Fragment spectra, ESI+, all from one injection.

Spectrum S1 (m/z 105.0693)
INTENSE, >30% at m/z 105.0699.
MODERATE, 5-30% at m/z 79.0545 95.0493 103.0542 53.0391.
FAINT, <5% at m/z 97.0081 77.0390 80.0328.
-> Composition C8H9+; not identified further. tR 265 s.

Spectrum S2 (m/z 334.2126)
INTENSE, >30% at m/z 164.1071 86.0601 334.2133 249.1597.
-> C18H28N3O3+; most likely C18H27N3O3 as [M+H]+. No structure assigned. tR 148 s.
Annotated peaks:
334.2133 = C18H28N3O3+ precursor
249.1597 = C14H21N2O2+
164.1071 = C10H14NO+
86.0601 = C4H8NO+

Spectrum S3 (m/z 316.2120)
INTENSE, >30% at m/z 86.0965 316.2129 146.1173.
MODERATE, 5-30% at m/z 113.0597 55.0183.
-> C16H30NO5+; most likely C16H29NO5 as [M+H]+. No structure assigned. This scan alone may not settle the call. tR 184 s.
Annotated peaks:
316.2129 = C16H30NO5+ precursor
146.1173 = C7H16NO2+
113.0597 = C6H9O2+
86.0965 = C5H12N+
55.0183 = C3H3O+
Possible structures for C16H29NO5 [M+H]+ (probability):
CC(C)CC(NC(=O)CCCCCCCCC(=O)O)C(=O)O (in silico): 8%
CCC(C)C(NC(=O)CCCCCCCCC(=O)O)C(=O)O (in silico): 4%
something else: 88%

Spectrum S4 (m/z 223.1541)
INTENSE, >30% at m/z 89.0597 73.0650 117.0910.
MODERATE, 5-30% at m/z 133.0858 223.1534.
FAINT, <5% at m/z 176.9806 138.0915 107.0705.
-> Likely 3,6,9,12-Tetraoxatetradecan-1-ol, CCOCCOCCOCCOCCO (C10H22O5, [M+H]+). Class: Organooxygen compounds. tR 133 s.
Annotated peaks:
223.1534 = C10H23O5+ precursor
133.0858 = C6H13O3+
117.0910 = C6H13O2+
107.0705 = C4H11O3+
89.0597 = C4H9O2+
73.0650 = C4H9O+
Possible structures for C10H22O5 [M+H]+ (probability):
3,6,9,12-Tetraoxatetradecan-1-ol, CCOCCOCCOCCOCCO: 80%
something else: 20%

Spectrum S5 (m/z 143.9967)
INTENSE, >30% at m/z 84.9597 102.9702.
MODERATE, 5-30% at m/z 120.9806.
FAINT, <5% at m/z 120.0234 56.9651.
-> Reads as inorganic or metal-containing ion. tR 203 s.

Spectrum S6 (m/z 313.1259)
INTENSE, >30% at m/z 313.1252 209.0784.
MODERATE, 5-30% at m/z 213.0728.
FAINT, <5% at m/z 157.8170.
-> C13H22NaO7+; most likely C13H22O7 as [M+Na]+. No structure assigned. tR 223 s.
Annotated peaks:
313.1252 = C13H22NaO7+ precursor
213.0728 = C8H14NaO5+
209.0784 = C9H14NaO4+
Possible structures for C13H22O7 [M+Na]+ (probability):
COC(=O)CC(C)OC(=O)CC(C)OC(=O)CC(C)O: 37%
something else: 63%

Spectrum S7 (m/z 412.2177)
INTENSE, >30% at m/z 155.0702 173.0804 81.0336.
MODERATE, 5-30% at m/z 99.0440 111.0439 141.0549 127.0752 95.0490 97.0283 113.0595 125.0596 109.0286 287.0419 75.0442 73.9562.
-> C17H34NO10+; most likely C17H30O10 as [M+NH4]+. No structure assigned. tR 163 s.
Annotated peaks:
173.0804 = C8H13O4+
155.0702 = C8H11O3+
141.0549 = C7H9O3+
127.0752 = C7H11O2+
125.0596 = C7H9O2+
113.0595 = C6H9O2+
111.0439 = C6H7O2+
109.0286 = C6H5O2+
99.0440 = C5H7O2+
97.0283 = C5H5O2+
95.0490 = C6H7O+
81.0336 = C5H5O+
75.0442 = C3H7O2+

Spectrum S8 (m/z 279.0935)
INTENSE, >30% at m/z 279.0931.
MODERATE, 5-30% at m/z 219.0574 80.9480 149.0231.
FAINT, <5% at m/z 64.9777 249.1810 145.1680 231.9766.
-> Composition C18H16OP+; not identified further. tR 290 s.

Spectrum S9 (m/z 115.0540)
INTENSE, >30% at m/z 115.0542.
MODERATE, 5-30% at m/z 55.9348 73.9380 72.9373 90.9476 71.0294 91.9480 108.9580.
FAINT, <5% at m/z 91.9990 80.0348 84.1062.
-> Reads as inorganic or metal-containing ion. This scan alone may not settle the call. tR 264 s.

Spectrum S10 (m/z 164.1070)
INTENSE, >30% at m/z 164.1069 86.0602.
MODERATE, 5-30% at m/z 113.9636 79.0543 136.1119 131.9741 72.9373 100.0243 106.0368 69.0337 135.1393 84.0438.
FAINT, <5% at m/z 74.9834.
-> Composition C10H14NO+; not identified further. tR 170 s.

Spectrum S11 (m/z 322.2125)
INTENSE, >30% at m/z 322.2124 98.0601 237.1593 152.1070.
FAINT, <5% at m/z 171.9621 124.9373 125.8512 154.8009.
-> C17H28N3O3+; most likely C17H27N3O3 as [M+H]+. No structure assigned. tR 150 s.
Annotated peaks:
322.2124 = C17H28N3O3+ precursor
237.1593 = C13H21N2O2+
152.1070 = C9H14NO+
98.0601 = C5H8NO+

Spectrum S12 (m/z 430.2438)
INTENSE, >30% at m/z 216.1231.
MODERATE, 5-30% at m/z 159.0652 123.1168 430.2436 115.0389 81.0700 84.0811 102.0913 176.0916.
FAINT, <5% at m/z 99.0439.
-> Likely COC(=O)CCC(=O)OCCN1C(C)(C)CC(OC(=O)CCC(=O)OC)CC1(C)C (C21H35NO8, [M+H]+). Class: Carboxylic acids and derivatives. tR 188 s.
Annotated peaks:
430.2436 = C21H36NO8+ precursor
216.1231 = C10H18NO4+
176.0916 = C7H14NO4+
159.0652 = C7H11O4+
123.1168 = C9H15+
115.0389 = C5H7O3+
102.0913 = C5H12NO+
99.0439 = C5H7O2+
84.0811 = C5H10N+ tetrahydropyridinium (piperidine type)
81.0700 = C6H9+
Possible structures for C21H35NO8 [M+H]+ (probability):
COC(=O)CCC(=O)OCCN1C(C)(C)CC(OC(=O)CCC(=O)OC)CC1(C)C: 78%
something else: 22%

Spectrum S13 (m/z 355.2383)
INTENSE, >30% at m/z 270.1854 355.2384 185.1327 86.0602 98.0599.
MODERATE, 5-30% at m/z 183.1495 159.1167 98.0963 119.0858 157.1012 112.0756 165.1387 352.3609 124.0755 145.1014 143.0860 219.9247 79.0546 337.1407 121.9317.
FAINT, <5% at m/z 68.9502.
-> Tentative composition C22H31N2O2+. tR 288 s.
Annotated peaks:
355.2384 = C22H31N2O2+ precursor
270.1854 = C18H24NO+
185.1327 = C14H17+
183.1495 = C10H19N2O+
165.1387 = C10H17N2+
159.1167 = C12H15+
157.1012 = C12H13+
145.1014 = C11H13+
143.0860 = C11H11+
124.0755 = C7H10NO+
119.0858 = C9H11+
112.0756 = C6H10NO+
98.0963 = C6H12N+
98.0599 = C5H8NO+
86.0602 = C4H8NO+
79.0546 = C6H7+

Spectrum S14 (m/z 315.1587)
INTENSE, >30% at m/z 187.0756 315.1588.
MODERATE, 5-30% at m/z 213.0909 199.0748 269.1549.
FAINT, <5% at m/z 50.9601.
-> Tentative composition C19H23O4+. tR 286 s.
Annotated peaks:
315.1588 = C19H23O4+ precursor
213.0909 = C14H13O2+
199.0748 = C13H11O2+
187.0756 = C12H11O2+
Possible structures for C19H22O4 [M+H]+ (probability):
CC(=O)c1ccc2c(c1)C(=O)CC1C(C)(C(=O)O)CCCC21C: 40%
8-(3-methyl-1,4-dioxonaphthalen-2-yl)octanoic acid, CC1=C(CCCCCCCC(=O)O)C(=O)c2ccccc2C1=O: 5%
something else: 55%

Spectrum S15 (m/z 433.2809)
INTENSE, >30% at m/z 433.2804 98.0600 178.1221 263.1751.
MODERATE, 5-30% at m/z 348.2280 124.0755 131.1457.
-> Likely O=C1CCCN1CCC(CC(CCN1CCCC1=O)N1CCCC1=O)N1CCCC1=O (C23H36N4O4, [M+H]+). tR 164 s.
Annotated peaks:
433.2804 = C23H37N4O4+ precursor
348.2280 = C19H30N3O3+
263.1751 = C15H23N2O2+
178.1221 = C11H16NO+
124.0755 = C7H10NO+
98.0600 = C5H8NO+
Possible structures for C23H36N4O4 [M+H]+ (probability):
O=C1CCCN1CCC(CC(CCN1CCCC1=O)N1CCCC1=O)N1CCCC1=O: 70%
something else: 30%

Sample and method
Source given for the study: environmental samples
MS platform: Q Exactive
Sample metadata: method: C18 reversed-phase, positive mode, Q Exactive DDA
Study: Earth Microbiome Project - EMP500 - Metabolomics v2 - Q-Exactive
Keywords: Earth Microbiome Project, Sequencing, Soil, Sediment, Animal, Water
